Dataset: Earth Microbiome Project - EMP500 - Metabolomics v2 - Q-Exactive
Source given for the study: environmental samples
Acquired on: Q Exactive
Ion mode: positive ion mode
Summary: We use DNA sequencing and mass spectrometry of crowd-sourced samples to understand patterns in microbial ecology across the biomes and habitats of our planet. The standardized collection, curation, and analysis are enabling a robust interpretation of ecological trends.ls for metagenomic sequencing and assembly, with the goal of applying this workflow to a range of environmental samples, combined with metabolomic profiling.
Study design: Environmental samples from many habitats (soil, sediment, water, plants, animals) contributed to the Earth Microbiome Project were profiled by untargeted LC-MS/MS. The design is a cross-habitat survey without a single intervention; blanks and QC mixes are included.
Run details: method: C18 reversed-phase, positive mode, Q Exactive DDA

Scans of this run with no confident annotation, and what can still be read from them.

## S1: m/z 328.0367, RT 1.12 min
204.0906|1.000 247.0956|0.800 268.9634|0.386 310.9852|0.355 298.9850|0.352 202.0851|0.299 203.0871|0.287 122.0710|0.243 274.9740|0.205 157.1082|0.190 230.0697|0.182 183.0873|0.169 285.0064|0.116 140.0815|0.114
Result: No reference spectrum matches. Formula: undetermined. Mass differences fit C3H9N to 268.9634. Low-mass fragments fit 122.0710 C6H8N3+.

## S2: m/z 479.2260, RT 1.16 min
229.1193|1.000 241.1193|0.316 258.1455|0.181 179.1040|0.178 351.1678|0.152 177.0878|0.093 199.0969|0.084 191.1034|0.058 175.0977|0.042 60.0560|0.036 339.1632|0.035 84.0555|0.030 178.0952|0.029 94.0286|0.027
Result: Best ion formula, uncertain: C22H27N10O3+. Confidence 0.84.

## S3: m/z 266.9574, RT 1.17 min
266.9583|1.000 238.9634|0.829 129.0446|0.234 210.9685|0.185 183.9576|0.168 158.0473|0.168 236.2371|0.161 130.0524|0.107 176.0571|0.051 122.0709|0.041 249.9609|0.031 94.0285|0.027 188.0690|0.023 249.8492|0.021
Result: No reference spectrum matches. Formula: undetermined. Mass differences fit CO to 238.9634.
